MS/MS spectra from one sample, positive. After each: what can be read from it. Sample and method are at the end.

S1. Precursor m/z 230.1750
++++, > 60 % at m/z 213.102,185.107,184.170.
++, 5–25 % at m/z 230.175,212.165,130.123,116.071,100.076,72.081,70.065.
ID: Composition C12H24NO3+; not identified further. RT 126 s.

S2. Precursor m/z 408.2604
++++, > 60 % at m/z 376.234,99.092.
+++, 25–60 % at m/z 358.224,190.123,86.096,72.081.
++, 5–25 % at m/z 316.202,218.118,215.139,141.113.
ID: Ion formula probably C20H34N5O4+. (p = 0.53). RT 127 s.
Fragment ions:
  m/z 376.234 C19H30N5O3+
  m/z 358.224 C19H28N5O2+
  m/z 316.202 C18H26N3O2+
  m/z 218.118 C13H16NO2+
  m/z 215.139 C10H19N2O3+
  m/z 190.123 C12H16NO+
  m/z 141.113 C6H13N4+
  m/z 99.092 C5H11N2+
  m/z 86.096 C5H12N+
  m/z 72.081 C4H10N+

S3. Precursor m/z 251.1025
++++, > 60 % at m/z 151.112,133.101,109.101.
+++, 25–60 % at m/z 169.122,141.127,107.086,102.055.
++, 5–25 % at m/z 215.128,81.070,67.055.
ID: Likely formula C12H14N2O4 ([M+H]+, ion C12H15N2O4+). Likely class: Carboxylic acids and derivatives. A better scan would help confirm this. (p = 0.88). RT 137 s.
Fragment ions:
  m/z 151.112 C10H15O+
  m/z 133.101 C10H13+
  m/z 109.101 C8H13+
  m/z 107.086 C8H11+
  m/z 102.055 C4H8NO2+
  m/z 81.070 C6H9+
  m/z 67.055 C5H7+
Chance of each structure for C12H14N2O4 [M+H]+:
  28% methyl 4-(2-aminophenyl)-2-formamido-4-oxobutanoate, COC(=O)C(CC(=O)c1ccccc1N)NC=O
  72% not listed

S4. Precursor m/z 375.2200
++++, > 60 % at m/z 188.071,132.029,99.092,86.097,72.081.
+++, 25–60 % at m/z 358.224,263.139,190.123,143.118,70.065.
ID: Fragments with one fitting formula: 143.118 C7H15N2O+, 99.092 C5H11N2+, 86.097 C5H12N+, 72.081 C4H10N+, 70.065 C4H8N+. Often a marker: 86.097 (leucine or isoleucine immonium), 70.065 (proline immonium); isomers are possible. No formula scored well. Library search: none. RT 129 s.

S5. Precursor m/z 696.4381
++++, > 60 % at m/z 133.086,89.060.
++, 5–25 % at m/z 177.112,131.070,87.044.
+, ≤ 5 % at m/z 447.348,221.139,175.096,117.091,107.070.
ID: Likely HO-PEG15-OH, OCCOCCOCCOCCOCCOCCOCCOCCOCCOCCOCCOCCOCCOCCOCCO (C30H62O16, [M+NH4]+). (p = 0.89). RT 135 s.
Fragment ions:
  m/z 177.112 C8H17O4+ (piece *CCOCCOCCOCCO)
  m/z 133.086 C6H13O3+ (piece *CCOCCOCCO)
  m/z 131.070 C6H11O3+
  m/z 89.060 C4H9O2+ (piece *CCOCCO)
  m/z 87.044 C4H7O2+
Chance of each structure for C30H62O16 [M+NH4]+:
  89% HO-PEG15-OH, OCCOCCOCCOCCOCCOCCOCCOCCOCCOCCOCCOCCOCCOCCOCCO
  11% not listed

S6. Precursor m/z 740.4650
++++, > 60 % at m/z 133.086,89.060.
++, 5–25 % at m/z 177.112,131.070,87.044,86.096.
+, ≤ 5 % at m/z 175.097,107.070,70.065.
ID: Likely HO-PEG16-OH, OCCOCCOCCOCCOCCOCCOCCOCCOCCOCCOCCOCCOCCOCCOCCOCCO (C32H66O17, [M+NH4]+). (p = 0.83). RT 138 s.
Fragment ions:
  m/z 177.112 C8H17O4+ (piece *CCOCCOCCOCCO)
  m/z 175.097 C8H15O4+
  m/z 133.086 C6H13O3+ (piece *CCOCCOCCO)
  m/z 131.070 C6H11O3+
  m/z 89.060 C4H9O2+ (piece *CCOCCO)
  m/z 87.044 C4H7O2+
Chance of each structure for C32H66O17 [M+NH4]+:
  83% HO-PEG16-OH, OCCOCCOCCOCCOCCOCCOCCOCCOCCOCCOCCOCCOCCOCCOCCOCCO
  17% not listed

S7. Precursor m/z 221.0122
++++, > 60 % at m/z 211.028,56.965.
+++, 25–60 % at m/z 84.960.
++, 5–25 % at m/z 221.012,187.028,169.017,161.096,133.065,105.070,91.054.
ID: Probably not a sample metabolite as such: calcium adduct ion, CaC9H9O4+. (p = 0.71). RT 136 s.

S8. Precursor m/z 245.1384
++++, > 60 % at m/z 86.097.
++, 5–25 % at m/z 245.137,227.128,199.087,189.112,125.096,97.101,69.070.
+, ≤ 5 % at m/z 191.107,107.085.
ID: Fragments with one fitting formula: 125.096 C8H13O+, 97.101 C7H13+, 86.097 C5H12N+, 69.070 C5H9+. Often a marker: 86.097 (leucine or isoleucine immonium); isomers are possible. No formula scored well. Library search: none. RT 131 s.

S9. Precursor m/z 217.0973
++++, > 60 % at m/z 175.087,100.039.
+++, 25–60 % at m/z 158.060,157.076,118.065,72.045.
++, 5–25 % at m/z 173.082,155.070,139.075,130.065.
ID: Tentatively N-Acetyl-beta-oxotryptamine, CC(=O)NCC(=O)c1c[nH]c2ccccc12 (C12H12N2O2, [M+H]+). (p = 0.66). RT 127 s.
Fragment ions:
  m/z 175.087 C10H11N2O+
  m/z 158.060 C10H8NO+
  m/z 157.076 C10H9N2+
  m/z 139.075 C8H11O2+
  m/z 130.065 C9H8N+
  m/z 118.065 C8H8N+
  m/z 100.039 C4H6NO2+
  m/z 72.045 C3H6NO+
Chance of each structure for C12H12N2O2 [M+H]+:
  66% N-Acetyl-beta-oxotryptamine, CC(=O)NCC(=O)c1c[nH]c2ccccc12
  4% N-[(1S)-1-(1H-indol-3-yl)-2-oxoethyl]acetamide, CC(=O)NC(C=O)c1c[nH]c2ccccc12
  30% not listed

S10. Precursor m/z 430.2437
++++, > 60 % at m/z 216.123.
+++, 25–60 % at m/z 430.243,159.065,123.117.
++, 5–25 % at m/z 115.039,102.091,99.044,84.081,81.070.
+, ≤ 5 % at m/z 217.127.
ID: Likely COC(=O)CCC(=O)OCCN1C(C)(C)CC(OC(=O)CCC(=O)OC)CC1(C)C (C21H35NO8, [M+H]+). (p = 0.78). RT 135 s.
Fragment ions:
  m/z 430.243 C21H36NO8+ precursor
  m/z 216.123 C10H18NO4+
  m/z 159.065 C7H11O4+ (piece *CCOC(=O)CCC(=O)OC)
  m/z 123.117 C9H15+
  m/z 115.039 C5H7O3+ (piece *C(=O)CCC(=O)OC)
  m/z 102.091 C5H12NO+
  m/z 99.044 C5H7O2+
  m/z 84.081 C5H10N+ tetrahydropyridinium (piperidine type)
  m/z 81.070 C6H9+
Chance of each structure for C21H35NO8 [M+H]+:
  78% COC(=O)CCC(=O)OCCN1C(C)(C)CC(OC(=O)CCC(=O)OC)CC1(C)C
  22% not listed

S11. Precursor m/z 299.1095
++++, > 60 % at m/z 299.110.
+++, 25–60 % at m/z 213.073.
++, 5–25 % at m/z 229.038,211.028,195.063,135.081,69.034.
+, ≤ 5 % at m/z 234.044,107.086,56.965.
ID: Ion formula probably C12H20NaO7+. (p = 0.61). RT 136 s.
Fragment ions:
  m/z 299.110 C12H20NaO7+ precursor
  m/z 213.073 C8H14NaO5+
  m/z 195.063 C8H12NaO4+
  m/z 135.081 C9H11O+
  m/z 107.086 C8H11+
  m/z 69.034 C4H5O+

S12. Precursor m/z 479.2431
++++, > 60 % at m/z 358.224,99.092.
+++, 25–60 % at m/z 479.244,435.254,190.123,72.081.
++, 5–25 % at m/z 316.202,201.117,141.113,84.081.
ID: Ion formula probably C22H35N6O4S+. (p = 0.53). RT 125 s.
Fragment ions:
  m/z 479.244 C22H35N6O4S+ precursor
  m/z 435.254 C21H35N6O2S+
  m/z 358.224 C19H28N5O2+
  m/z 316.202 C18H26N3O2+
  m/z 201.117 C8H17N4S+
  m/z 190.123 C12H16NO+
  m/z 141.113 C6H13N4+
  m/z 99.092 C5H11N2+
  m/z 84.081 C5H10N+
  m/z 72.081 C4H10N+

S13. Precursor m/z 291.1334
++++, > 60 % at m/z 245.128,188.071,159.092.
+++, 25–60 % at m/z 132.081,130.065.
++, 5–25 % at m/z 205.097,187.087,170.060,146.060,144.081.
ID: Likely formula C15H18N2O4 ([M+H]+, ion C15H19N2O4+). Likely class: Carboxylic acids and derivatives. (p = 0.99). RT 138 s.
Fragment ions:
  m/z 245.128 C14H17N2O2+
  m/z 205.097 C11H13N2O2+
  m/z 188.071 C11H10NO2+
  m/z 187.087 C11H11N2O+
  m/z 170.060 C11H8NO+
  m/z 159.092 C10H11N2+
  m/z 146.060 C9H8NO+
  m/z 144.081 C10H10N+
  m/z 132.081 C9H10N+
  m/z 130.065 C9H8N+
Chance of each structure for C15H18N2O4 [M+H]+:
  8% 3-hydroxybutyroyl tryptophan, CC(O)CC(=O)NC(Cc1c[nH]c2ccccc12)C(=O)O (in silico)
  5% 2-(2-hydroxybutanoylamino)-3-(1H-indol-3-yl)propanoic acid, CCC(O)C(=O)NC(Cc1c[nH]c2ccccc12)C(=O)O (in silico)
  3% CCC(O)CC(=O)NC(Cc1c[nH]c2c1=CC=C=2)C(=O)O (in silico)
  84% not listed

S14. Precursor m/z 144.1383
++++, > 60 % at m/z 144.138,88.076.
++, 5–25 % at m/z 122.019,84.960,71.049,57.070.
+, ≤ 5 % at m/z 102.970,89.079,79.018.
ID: Likely formula C8H17NO ([M+H]+, ion C8H18NO+). (p = 0.90). RT 138 s.
Fragment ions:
  m/z 144.138 C8H18NO+ precursor
  m/z 88.076 C4H10NO+
  m/z 71.049 C4H7O+
  m/z 57.070 C4H9+
Chance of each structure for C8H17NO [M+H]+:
  50% Octanamide, CCCCCCCC(N)=O
  50% not listed

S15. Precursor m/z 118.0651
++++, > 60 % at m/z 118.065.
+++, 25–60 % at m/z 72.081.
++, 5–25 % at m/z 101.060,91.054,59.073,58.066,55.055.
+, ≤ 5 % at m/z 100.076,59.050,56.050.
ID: Composition C8H8N+; not identified further. May be an in-source fragment. RT 133 s.

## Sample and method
Source given for the study: environmental samples
Instrument: Q Exactive
Preparation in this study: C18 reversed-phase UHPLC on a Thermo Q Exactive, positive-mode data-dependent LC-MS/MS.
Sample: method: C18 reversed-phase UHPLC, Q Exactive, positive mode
Project: EMP 500 Metabolomics
Accession: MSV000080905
